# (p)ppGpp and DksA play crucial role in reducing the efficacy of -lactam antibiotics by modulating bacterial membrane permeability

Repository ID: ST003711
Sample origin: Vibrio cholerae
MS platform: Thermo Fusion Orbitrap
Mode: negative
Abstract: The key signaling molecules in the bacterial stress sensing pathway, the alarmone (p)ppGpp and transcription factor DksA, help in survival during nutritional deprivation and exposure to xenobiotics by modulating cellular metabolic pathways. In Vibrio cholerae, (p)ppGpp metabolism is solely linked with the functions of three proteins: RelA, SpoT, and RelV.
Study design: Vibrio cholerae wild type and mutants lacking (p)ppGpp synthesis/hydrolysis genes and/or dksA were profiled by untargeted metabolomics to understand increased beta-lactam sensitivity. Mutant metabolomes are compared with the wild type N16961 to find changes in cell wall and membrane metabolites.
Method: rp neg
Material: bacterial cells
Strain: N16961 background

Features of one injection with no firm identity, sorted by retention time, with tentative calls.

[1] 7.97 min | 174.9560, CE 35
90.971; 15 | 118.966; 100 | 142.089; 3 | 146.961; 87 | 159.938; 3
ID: Probably not a sample metabolite as such: calcium adduct ion, CaC3H3O6-. Confidence 0.89.

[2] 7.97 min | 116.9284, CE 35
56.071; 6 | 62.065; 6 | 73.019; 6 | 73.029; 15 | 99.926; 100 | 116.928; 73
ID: Likely inorganic or metal-containing ion. A better scan would help confirm this. Confidence 0.78.

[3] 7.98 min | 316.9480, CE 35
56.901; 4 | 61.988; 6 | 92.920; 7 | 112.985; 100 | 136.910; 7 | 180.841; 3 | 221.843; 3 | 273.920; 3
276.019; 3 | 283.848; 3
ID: Likely inorganic or metal-containing ion. Confidence 0.80.

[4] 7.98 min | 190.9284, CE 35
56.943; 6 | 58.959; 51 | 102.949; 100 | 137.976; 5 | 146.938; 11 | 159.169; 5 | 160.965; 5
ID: Likely inorganic or metal-containing ion. Confidence 0.80.

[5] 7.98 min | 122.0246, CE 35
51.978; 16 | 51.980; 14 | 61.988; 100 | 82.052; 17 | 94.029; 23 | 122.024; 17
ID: Tentative composition C6H4NO2-. A better scan would help confirm this. Much of the strong signal is not assigned to this ion.

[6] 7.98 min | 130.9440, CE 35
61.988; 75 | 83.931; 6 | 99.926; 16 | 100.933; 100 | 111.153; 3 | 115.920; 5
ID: Likely inorganic or metal-containing ion. Confidence 0.80.

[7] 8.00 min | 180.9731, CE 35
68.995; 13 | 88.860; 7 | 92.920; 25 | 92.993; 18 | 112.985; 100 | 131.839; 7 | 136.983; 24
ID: Likely Trifluoroacetic acid, O=C(O)C(F)(F)F (C2HF3O2, [M-H+HCOONa]-). Class: Carboxylic acids and derivatives. This ion alone may not settle the call. Confidence 0.75.
Fragment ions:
- m/z 68.995 CF3- (loss of C2HNaO4)
- m/z 112.985 C2F3O2- (loss of CHNaO2)
- m/z 136.983 C2HF3NaO2- (loss of CO2)

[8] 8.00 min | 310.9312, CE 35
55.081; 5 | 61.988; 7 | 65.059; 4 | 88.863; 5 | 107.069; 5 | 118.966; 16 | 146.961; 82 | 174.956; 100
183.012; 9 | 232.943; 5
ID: Likely inorganic or metal-containing ion. Confidence 0.80.

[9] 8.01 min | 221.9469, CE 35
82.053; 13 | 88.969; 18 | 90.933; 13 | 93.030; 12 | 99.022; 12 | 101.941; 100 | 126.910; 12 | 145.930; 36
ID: Probably not a sample metabolite as such: iron adduct ion, FeC4H6O7-. Confidence 0.66.

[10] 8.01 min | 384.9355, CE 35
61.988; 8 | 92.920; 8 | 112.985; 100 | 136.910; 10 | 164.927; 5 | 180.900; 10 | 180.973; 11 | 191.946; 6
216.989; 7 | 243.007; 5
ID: Likely inorganic or metal-containing ion. Confidence 0.80.

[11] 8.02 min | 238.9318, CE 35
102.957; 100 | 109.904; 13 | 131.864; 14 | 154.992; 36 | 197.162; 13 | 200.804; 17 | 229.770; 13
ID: Likely inorganic or metal-containing ion. Confidence 0.65.

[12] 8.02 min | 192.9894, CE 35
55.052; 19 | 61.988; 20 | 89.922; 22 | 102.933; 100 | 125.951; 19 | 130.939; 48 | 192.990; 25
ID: Likely inorganic or metal-containing ion. A better scan would help confirm this. Confidence 0.78.

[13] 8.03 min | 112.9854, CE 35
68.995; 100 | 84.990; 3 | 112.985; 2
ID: Likely Trifluoroacetic acid, O=C(O)C(F)(F)F (C2HF3O2, [M-H]-). Confidence 0.81.
Structure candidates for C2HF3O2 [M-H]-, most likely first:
- Trifluoroacetic acid, O=C(O)C(F)(F)F, p=0.81
- none of these, p=0.19
Fragment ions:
- m/z 68.995 CF3- (loss of CO2)
- m/z 112.985 C2F3O2- precursor

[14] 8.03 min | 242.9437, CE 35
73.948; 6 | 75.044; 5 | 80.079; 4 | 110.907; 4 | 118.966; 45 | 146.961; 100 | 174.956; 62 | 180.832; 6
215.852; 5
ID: Likely inorganic or metal-containing ion. A better scan would help confirm this. Confidence 0.78.

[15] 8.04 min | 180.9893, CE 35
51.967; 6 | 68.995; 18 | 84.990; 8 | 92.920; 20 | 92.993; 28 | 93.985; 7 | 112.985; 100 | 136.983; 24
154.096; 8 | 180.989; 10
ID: Likely inorganic or metal-containing ion. Confidence 0.80. The spectrum may be mixed.

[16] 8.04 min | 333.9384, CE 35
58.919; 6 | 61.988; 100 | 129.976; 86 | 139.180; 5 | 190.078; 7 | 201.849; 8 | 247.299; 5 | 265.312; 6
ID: Probably not a sample metabolite as such: salt cluster ion, C4NO7F6Na2-. A better scan would help confirm this. Confidence 0.95.

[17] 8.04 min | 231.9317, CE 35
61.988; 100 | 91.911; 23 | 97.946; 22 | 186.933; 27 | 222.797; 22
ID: Likely inorganic or metal-containing ion. Confidence 0.65.

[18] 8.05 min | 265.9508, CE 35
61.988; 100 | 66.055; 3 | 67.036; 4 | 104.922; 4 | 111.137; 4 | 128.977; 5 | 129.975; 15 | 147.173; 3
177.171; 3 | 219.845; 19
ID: Probably not a sample metabolite as such: salt cluster ion, C3H3NO9Na3-. Confidence 0.97.

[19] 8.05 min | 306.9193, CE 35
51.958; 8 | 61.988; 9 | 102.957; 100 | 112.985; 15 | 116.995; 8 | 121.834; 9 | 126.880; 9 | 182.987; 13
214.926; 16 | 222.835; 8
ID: Likely inorganic or metal-containing ion. Confidence 0.65.

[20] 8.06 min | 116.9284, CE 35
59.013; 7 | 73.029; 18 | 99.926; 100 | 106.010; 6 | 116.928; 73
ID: Likely inorganic or metal-containing ion. A better scan would help confirm this. Confidence 0.78.

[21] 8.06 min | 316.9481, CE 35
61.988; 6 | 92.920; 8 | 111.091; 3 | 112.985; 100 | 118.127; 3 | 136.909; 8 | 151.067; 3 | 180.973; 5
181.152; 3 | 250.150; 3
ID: Likely inorganic or metal-containing ion. Confidence 0.80.

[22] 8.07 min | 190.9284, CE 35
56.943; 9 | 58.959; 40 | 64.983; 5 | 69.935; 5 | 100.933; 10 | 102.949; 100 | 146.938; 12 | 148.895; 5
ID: Likely inorganic or metal-containing ion. Confidence 0.80.

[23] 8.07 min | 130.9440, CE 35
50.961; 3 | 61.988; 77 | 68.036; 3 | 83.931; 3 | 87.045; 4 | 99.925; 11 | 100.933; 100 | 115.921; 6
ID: Likely inorganic or metal-containing ion. Confidence 0.80.

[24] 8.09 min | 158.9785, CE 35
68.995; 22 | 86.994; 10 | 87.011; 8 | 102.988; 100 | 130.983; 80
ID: Probably not a sample metabolite as such: magnesium adduct ion, MgC3H3O6-. Confidence 0.86.

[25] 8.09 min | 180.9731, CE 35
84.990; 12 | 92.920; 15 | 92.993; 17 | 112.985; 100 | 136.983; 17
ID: Likely Trifluoroacetic acid, O=C(O)C(F)(F)F (C2HF3O2, [M-H+HCOONa]-). This ion alone may not settle the call. Confidence 0.72.
Fragment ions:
- m/z 84.990 CF3O- (loss of C2HNaO3)
- m/z 112.985 C2F3O2- (loss of CHNaO2)
- m/z 136.983 C2HF3NaO2- (loss of CO2)

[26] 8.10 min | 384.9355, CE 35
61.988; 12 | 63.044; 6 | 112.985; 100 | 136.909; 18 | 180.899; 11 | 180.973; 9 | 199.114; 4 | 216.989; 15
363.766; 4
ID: Probably not a sample metabolite as such: salt cluster ion, C6O6F9Na2-. Confidence 0.94.

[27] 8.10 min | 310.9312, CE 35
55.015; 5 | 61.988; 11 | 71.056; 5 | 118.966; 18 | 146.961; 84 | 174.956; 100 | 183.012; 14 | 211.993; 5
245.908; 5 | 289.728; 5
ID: Likely inorganic or metal-containing ion. Confidence 0.80.

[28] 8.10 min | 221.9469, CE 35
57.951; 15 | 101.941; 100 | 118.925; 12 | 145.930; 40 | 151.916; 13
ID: Likely inorganic or metal-containing ion. Confidence 0.65.

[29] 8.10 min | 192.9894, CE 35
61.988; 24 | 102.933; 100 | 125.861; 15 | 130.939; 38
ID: Likely inorganic or metal-containing ion. A better scan would help confirm this. Confidence 0.78.

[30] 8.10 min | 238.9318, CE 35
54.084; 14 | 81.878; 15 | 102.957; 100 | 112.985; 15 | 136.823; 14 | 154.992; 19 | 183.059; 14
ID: Probably not a sample metabolite as such: salt cluster ion, C3H3O6ClNa3-. Confidence 0.95.

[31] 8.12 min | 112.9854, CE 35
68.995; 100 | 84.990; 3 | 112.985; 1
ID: Likely Trifluoroacetic acid, O=C(O)C(F)(F)F (C2HF3O2, [M-H]-). Confidence 0.81.
Structure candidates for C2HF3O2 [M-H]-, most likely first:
- Trifluoroacetic acid, O=C(O)C(F)(F)F, p=0.81
- none of these, p=0.19
Fragment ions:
- m/z 68.995 CF3- (loss of CO2)
- m/z 112.985 C2F3O2- precursor

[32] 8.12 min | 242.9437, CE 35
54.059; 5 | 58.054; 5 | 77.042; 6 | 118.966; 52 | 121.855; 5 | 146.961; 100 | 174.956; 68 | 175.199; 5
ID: Likely inorganic or metal-containing ion. A better scan would help confirm this. Confidence 0.78.

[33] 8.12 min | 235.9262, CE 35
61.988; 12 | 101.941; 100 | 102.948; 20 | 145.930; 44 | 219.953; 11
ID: Likely inorganic or metal-containing ion. Confidence 0.80.

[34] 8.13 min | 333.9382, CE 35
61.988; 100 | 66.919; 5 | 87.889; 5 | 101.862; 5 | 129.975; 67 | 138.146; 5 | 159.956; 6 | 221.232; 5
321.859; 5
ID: Probably not a sample metabolite as such: salt cluster ion, C4NO7F6Na2-. Confidence 0.96.
